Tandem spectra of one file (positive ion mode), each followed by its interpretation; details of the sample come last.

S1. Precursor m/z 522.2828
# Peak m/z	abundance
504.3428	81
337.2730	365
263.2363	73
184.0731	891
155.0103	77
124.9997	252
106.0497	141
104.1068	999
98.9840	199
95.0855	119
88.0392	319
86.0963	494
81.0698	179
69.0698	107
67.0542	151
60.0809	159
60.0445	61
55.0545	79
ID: Probably LPS 18:2, C24H44NO9P, as [M+H]+. A better scan would help confirm this. (p = 0.81). It comes off at 7.9 min.
Peaks:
55.0545 C4H7+
60.0445 C2H6NO+
60.0809 C3H10N+
67.0542 C5H7+
69.0698 C5H9+
81.0698 C6H9+
86.0963 C5H12N+
88.0392 C3H6NO2+
95.0855 C7H11+
98.9840 H4O4P+
104.1068 C5H14NO+
106.0497 C3H8NO3+
124.9997 C2H6O4P+
155.0103 C3H8O5P+
184.0731 C5H15NO4P+
263.2363 C18H31O+
337.2730 C21H37O3+

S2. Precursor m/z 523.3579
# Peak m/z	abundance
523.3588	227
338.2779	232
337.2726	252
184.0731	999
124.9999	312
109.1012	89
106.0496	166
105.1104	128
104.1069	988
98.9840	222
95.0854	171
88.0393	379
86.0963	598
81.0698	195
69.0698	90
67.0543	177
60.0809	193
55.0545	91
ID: Ion formula C26H53NO7P+; adduct and structure open. Class: Glycerophospholipids. The selected precursor is its M+1 isotope peak. (p = 0.98). It comes off at 7.9 min.

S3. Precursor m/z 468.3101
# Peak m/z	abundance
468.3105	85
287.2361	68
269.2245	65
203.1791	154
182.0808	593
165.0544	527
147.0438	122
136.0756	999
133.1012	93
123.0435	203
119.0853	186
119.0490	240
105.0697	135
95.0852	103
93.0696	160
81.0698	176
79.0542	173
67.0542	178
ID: Tentatively the lipid FA 20:4 amide of tyrosine (C29H41NO4, [M+H]+). (p = 0.65). It comes off at 8.0 min.
Peaks:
67.0542 C5H7+
79.0542 C6H7+
81.0698 C6H9+
93.0696 C7H9+
95.0852 C7H11+
105.0697 C8H9+
119.0490 C8H7O+
119.0853 C9H11+
123.0435 C7H7O2+
133.1012 C10H13+
136.0756 C8H10NO+
147.0438 C9H7O2+
165.0544 C9H9O3+
182.0808 C9H12NO3+
203.1791 C15H23+
287.2361 C20H31O+
468.3105 C29H42NO4+ (precursor)

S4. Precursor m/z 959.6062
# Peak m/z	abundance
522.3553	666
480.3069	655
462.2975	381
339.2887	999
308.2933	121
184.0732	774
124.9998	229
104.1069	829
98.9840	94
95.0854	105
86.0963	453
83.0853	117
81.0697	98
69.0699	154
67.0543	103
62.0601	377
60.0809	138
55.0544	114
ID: Ion formula C46H93N2O14P2+; adduct and structure open. A better scan would help confirm this. (p = 0.94). It comes off at 7.8 min.
Peaks:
55.0544 C4H7+
60.0809 C3H10N+
62.0601 C2H8NO+
67.0543 C5H7+
69.0699 C5H9+
81.0697 C6H9+
83.0853 C6H11+
86.0963 C5H12N+
95.0854 C7H11+
98.9840 H4O4P+
104.1069 C5H14NO+
124.9998 C2H6O4P+
184.0732 C5H15NO4P+
308.2933 C20H38NO+
339.2887 C21H39O3+
480.3069 C23H47NO7P+

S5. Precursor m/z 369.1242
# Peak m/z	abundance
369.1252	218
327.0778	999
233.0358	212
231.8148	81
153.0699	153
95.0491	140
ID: [M+H]+ of C21H21O4P; best candidate, uncertain: 2-Isopropylphenyl diphenyl phosphate, CC(C)c1ccccc1OP(=O)(Oc1ccccc1)Oc1ccccc1. (p = 0.52). It comes off at 8.0 min.
Chance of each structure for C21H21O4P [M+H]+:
2-Isopropylphenyl diphenyl phosphate, CC(C)c1ccccc1OP(=O)(Oc1ccccc1)Oc1ccccc1 0.52
diphenyl (4-propan-2-ylphenyl) phosphate, CC(C)c1ccc(OP(=O)(Oc2ccccc2)Oc2ccccc2)cc1 0.16
diphenyl (3-propan-2-ylphenyl) phosphate, CC(C)c1cccc(OP(=O)(Oc2ccccc2)Oc2ccccc2)c1 0.07
phenyl [4-(4-propan-2-ylphenyl)phenyl] hydrogen phosphate, CC(C)c1ccc(-c2ccc(OP(=O)(O)Oc3ccccc3)cc2)cc1 0.05
phenyl [4-(2-propan-2-ylphenyl)phenyl] hydrogen phosphate, CC(C)c1ccccc1-c1ccc(OP(=O)(O)Oc2ccccc2)cc1 0.03
none of these 0.17
Peaks:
95.0491 C6H7O+
153.0699 C12H9+
233.0358 C12H10O3P+
327.0778 C18H16O4P+ (loss of C3H6)
369.1252 C21H22O4P+ (precursor)

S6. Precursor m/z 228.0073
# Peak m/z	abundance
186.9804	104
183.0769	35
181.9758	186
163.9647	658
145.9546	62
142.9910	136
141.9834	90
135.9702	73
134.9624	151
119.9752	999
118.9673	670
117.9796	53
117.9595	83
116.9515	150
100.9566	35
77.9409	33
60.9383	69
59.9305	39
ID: Likely inorganic or metal-containing ion. (p = 0.80). It comes off at 8.0 min.

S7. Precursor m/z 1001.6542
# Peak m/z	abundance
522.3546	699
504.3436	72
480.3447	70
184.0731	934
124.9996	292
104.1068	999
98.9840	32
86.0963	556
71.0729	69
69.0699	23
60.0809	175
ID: By mass alone: 104.1068 C5H14NO+, 86.0963 C5H12N+, 60.0809 C3H10N+. Often a marker: 104.1068 (choline); isomers are possible. It comes off at 7.8 min.

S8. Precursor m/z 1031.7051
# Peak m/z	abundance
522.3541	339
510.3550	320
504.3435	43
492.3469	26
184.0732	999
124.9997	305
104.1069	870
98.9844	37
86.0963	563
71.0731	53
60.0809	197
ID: Best ion formula, uncertain: C49H106N2NaO14P2+. Another ion of the same compound would help confirm this. (p = 0.64). It comes off at 7.8 min.
Peaks:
60.0809 C3H10N+
86.0963 C5H12N+
104.1069 C5H14NO+

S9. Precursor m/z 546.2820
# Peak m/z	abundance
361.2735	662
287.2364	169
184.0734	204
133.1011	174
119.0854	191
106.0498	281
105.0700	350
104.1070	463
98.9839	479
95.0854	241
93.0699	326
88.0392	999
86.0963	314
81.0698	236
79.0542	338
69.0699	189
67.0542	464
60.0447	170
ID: Tentatively the lipid LPS 20:4 (C26H44NO9P, [M+H]+). (p = 0.57). It comes off at 7.9 min.
Peaks:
60.0447 C2H6NO+
67.0542 C5H7+
69.0699 C5H9+
79.0542 C6H7+
81.0698 C6H9+
86.0963 C5H12N+
88.0392 C3H6NO2+
93.0699 C7H9+
95.0854 C7H11+
98.9839 H4O4P+
104.1070 C5H14NO+
105.0700 C8H9+
106.0498 C3H8NO3+
119.0854 C9H11+
133.1011 C10H13+
184.0734 C5H15NO4P+
287.2364 C20H31O+
361.2735 C23H37O3+

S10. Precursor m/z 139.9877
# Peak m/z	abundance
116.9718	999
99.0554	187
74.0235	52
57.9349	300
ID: Likely inorganic or metal-containing ion. (p = 0.80). It comes off at 7.8 min.

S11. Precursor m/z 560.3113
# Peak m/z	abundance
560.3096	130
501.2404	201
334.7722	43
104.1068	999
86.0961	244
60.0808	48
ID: Probably LPC 18:1, C26H52NO7P, as [M+K]+. (p = 0.89). It comes off at 7.8 min.
Peaks:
60.0808 C3H10N+
86.0961 C5H12N+
104.1068 C5H14NO+
560.3096 C26H52KNO7P+ (precursor)

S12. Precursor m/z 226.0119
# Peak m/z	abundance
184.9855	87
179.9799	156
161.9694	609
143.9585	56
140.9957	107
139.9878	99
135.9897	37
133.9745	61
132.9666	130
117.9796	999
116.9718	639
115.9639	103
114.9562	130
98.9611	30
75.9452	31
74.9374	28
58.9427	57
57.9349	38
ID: Likely inorganic or metal-containing ion. (p = 0.80). It comes off at 8.0 min.

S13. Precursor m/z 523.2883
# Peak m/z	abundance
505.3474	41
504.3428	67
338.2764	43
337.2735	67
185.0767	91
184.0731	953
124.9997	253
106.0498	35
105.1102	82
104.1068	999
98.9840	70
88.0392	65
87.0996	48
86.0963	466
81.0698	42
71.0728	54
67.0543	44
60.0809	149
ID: By mass alone: 104.1068 C5H14NO+, 88.0392 C3H6NO2+, 86.0963 C5H12N+, 60.0809 C3H10N+. Often a marker: 104.1068 (choline); isomers are possible. It comes off at 7.9 min.

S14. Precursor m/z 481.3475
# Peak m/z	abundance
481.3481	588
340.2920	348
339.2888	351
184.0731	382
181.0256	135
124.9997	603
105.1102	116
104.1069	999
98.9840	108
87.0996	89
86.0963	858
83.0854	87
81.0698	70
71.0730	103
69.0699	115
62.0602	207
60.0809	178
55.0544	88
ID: By mass alone: 104.1069 C5H14NO+, 86.0963 C5H12N+, 83.0854 C6H11+, 81.0698 C6H9+, 69.0699 C5H9+, 62.0602 C2H8NO+, 60.0809 C3H10N+, 55.0544 C4H7+. Often a marker: 104.1069 (choline); isomers are possible. It comes off at 7.8 min.

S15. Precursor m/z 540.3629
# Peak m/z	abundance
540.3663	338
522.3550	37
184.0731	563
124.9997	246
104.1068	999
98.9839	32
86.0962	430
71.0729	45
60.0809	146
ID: Likely formula C26H54NO8P ([M+H]+, ion C26H55NO8P+). Class: Glycerophospholipids. (p = 0.95). It comes off at 7.8 min.
Peaks:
60.0809 C3H10N+
86.0962 C5H12N+
104.1068 C5H14NO+
124.9997 C2H6O4P+
184.0731 C5H15NO4P+
540.3663 C26H55NO8P+ (precursor)

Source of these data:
Species: Mus musculus
Acquired on: Q Exactive
Genotype: Baat knockout
Extract: 70% methanol
Material: jejunum
Dataset: BAAT knockout mouse metabolome
